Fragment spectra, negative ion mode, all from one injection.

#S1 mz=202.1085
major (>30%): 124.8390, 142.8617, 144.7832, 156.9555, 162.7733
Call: Ion formula C9H16NO4-; adduct and structure open. Some main peaks are unassigned, so the spectrum may be mixed. RT 502 s. CE 40.

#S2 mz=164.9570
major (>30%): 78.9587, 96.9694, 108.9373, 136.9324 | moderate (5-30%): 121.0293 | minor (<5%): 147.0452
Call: Reads as inorganic or metal-containing ion. (p = 0.80) The spectrum may be mixed. RT 505 s. CE 40.

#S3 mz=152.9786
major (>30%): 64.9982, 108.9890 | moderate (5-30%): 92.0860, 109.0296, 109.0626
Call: Reads as inorganic or metal-containing ion. A better scan would help confirm this. (p = 0.76). RT 505 s. CE 40.

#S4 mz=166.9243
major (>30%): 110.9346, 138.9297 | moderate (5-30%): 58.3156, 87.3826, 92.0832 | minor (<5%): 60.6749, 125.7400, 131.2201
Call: Reads as inorganic or metal-containing ion. A better scan would help confirm this. (p = 0.78). RT 500 s. CE 40.

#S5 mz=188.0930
major (>30%): 144.0459, 158.0825 [C7H12NO3- (loss of CH2O)] | moderate (5-30%): 92.0840, 100.9532, 114.0923 [C6H12NO- (loss of C2H2O3)], 144.9226 | minor (<5%): 59.0872 [C4H11-], 73.9391
Call: C8H14NO4-; most likely C8H15NO4 as [M-H]-. No structure assigned. (p = 0.73). RT 496 s. CE 40.

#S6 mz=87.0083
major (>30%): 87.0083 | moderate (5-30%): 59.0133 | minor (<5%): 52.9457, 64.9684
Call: Tentative composition C3H3O3-. RT 497 s. CE 40.

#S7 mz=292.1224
major (>30%): 79.9569, 292.1234 [precursor] | moderate (5-30%): 80.9647 [HO3S-], 106.9807 [C2H3O3S-], 112.9857, 124.0076 [C2H6NO3S-], 133.9524, 135.0604
Call: C12H22NO5S-; most likely C12H23NO5S as [M-H]-. No structure assigned. (p = 0.79). RT 504 s. CE 40.

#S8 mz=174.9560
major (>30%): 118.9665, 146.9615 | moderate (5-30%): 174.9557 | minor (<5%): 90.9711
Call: Probably not a sample metabolite as such: calcium adduct ion, CaC3H3O6-. (p = 0.89). RT 507 s. CE 40.

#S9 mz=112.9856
major (>30%): 68.9952 [CF3- (loss of CO2)] | minor (<5%): 112.9859 [precursor]
Call: [M-H]- of C2HF3O2, probably Trifluoroacetic acid, O=C(O)C(F)(F)F. (p = 0.81). RT 507 s. CE 40.
Possible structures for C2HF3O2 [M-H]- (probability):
0.81 Trifluoroacetic acid, O=C(O)C(F)(F)F
0.19 other

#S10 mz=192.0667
major (>30%): 74.0242 [C2H4NO2-] | moderate (5-30%): 61.9877, 102.9487 | minor (<5%): 58.9583, 96.9599, 112.9377
Call: Tentative composition C10H10NO3-. (p = 0.81). RT 499 s. CE 40.
Possible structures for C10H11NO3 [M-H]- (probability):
0.14 Phenylacetylglycine, O=C(O)CNC(=O)Cc1ccccc1
0.86 other

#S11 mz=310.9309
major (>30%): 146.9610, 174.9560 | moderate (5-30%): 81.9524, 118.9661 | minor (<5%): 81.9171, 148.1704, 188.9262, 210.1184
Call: Reads as inorganic or metal-containing ion. (p = 0.80). RT 502 s. CE 40.

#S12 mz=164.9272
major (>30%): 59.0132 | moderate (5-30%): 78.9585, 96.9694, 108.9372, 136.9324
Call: Reads as inorganic or metal-containing ion. A better scan would help confirm this. (p = 0.78) The spectrum may be mixed. RT 509 s. CE 40.

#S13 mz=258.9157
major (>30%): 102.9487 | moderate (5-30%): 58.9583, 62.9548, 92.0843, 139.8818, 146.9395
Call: Reads as inorganic or metal-containing ion. (p = 0.80). RT 499 s. CE 40.

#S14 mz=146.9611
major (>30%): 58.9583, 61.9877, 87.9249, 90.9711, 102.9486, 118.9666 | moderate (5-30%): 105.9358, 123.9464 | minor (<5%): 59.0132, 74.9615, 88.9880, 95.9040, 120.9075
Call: Reads as inorganic or metal-containing ion. (p = 0.80) The spectrum may be mixed. RT 502 s. CE 40.

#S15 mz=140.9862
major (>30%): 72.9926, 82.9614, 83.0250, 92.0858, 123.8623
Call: Tentative composition C2H5O5S-. Some main peaks are unassigned, so the spectrum may be mixed. The spectrum may be mixed. RT 503 s. CE 40.

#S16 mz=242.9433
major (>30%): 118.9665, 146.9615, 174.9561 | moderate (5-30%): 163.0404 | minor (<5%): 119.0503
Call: Reads as inorganic or metal-containing ion. (p = 0.80). RT 504 s. CE 40.

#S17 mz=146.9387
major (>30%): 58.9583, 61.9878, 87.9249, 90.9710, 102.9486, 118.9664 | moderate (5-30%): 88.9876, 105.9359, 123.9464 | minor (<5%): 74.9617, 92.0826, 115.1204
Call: Reads as inorganic or metal-containing ion. (p = 0.80). RT 499 s. CE 40.

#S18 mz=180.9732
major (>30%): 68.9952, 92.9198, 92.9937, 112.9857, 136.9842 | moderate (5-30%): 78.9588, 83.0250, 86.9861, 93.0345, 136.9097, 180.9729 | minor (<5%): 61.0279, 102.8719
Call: Reads as inorganic or metal-containing ion. (p = 0.80). RT 498 s. CE 40.

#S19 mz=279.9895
major (>30%): 79.9569, 80.9648 [HO3S-], 212.0024 [C8H6NO4S- (loss of CHNaO2)] | moderate (5-30%): 92.0502 [C6H6N-], 132.0457 [C8H6NO-] | minor (<5%): 92.0836
Call: [M-H+HCOONa]- of C8H7NO4S; best candidate, uncertain: Indoxyl sulfate, O=S(=O)(O)Oc1c[nH]c2ccccc12. Class: Organic sulfuric acids and derivatives. Another ion of the same compound would help confirm this. (p = 0.61). RT 496 s. CE 40.

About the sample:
Source: Canis lupus familiaris
MS platform: Thermo Q Exactive Orbitrap
Material: serum
Sample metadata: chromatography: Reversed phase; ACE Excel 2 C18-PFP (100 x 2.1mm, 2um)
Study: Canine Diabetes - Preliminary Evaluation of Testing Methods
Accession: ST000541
